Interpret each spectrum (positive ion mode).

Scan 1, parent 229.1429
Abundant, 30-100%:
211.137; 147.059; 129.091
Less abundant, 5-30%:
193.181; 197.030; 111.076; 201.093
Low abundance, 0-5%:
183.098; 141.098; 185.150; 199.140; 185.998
Ion formula probably C12H21O4+. A better scan would help confirm this. Some main peaks are unassigned, so the spectrum may be mixed. RT 595 s.

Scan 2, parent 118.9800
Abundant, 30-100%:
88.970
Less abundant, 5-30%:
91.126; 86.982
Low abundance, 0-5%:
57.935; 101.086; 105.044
Reads as inorganic or metal-containing ion. A better scan would help confirm this. RT 597 s.

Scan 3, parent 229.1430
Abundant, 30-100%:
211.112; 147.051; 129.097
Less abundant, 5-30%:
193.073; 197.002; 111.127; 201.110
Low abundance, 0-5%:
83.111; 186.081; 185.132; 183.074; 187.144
Ion formula probably C12H21O4+. A better scan would help confirm this. Some main peaks are unassigned, so the spectrum may be mixed. RT 594 s.

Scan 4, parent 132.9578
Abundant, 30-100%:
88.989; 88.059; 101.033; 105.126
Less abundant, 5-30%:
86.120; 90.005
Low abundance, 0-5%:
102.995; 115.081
Reads as inorganic or metal-containing ion. A better scan would help confirm this. RT 593 s.

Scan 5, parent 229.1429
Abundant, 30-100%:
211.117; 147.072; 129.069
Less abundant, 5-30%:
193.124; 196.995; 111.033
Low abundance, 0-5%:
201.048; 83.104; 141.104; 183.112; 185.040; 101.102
Ion formula probably C12H21O4+. A better scan would help confirm this. Some main peaks are unassigned, so the spectrum may be mixed. RT 593 s.

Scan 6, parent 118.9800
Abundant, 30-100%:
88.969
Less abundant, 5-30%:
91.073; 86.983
Reads as inorganic or metal-containing ion. A better scan would help confirm this. RT 594 s.

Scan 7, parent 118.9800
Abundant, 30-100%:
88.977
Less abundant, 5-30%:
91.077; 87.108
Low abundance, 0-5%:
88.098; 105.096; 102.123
Reads as inorganic or metal-containing ion. A better scan would help confirm this. RT 596 s.

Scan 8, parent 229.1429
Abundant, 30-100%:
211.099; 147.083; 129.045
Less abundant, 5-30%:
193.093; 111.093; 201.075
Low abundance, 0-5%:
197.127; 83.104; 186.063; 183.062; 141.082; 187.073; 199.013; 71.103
Ion formula probably C12H21O4+. A better scan would help confirm this. Some main peaks are unassigned, so the spectrum may be mixed. RT 597 s.

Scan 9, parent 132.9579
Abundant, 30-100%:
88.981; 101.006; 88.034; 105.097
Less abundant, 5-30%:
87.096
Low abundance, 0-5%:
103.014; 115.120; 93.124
Reads as inorganic or metal-containing ion. A better scan would help confirm this. RT 594 s.

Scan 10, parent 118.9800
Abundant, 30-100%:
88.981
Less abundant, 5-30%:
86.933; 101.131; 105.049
Reads as inorganic or metal-containing ion. RT 595 s.

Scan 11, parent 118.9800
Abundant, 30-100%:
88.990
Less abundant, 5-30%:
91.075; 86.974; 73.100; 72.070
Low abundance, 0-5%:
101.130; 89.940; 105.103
Reads as inorganic or metal-containing ion. A better scan would help confirm this. RT 593 s.

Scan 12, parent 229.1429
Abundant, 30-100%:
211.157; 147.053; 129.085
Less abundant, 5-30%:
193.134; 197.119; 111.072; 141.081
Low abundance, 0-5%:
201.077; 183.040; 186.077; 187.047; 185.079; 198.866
Composition C12H21O4+; not identified further. A better scan would help confirm this. Some main peaks are unassigned, so the spectrum may be mixed. RT 596 s.

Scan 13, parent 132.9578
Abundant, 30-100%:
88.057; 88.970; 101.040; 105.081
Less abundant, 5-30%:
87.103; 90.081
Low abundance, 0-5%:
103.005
Reads as inorganic or metal-containing ion. A better scan would help confirm this. RT 592 s.

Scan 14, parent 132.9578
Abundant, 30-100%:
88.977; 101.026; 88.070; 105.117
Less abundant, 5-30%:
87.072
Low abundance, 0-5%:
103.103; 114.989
Reads as inorganic or metal-containing ion. A better scan would help confirm this. RT 595 s.

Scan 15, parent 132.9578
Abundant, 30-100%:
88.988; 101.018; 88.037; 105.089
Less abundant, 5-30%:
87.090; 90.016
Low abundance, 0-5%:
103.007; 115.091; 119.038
Reads as inorganic or metal-containing ion. A better scan would help confirm this. RT 597 s.

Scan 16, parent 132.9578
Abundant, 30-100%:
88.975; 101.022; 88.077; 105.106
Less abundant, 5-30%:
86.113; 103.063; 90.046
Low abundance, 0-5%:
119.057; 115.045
Reads as inorganic or metal-containing ion. A better scan would help confirm this. RT 596 s.

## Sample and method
Organism: Homo sapiens
Mass spectrometer: LTQ Orbitrap Velos (Thermo Scientific)
Material: maternal plasma
Data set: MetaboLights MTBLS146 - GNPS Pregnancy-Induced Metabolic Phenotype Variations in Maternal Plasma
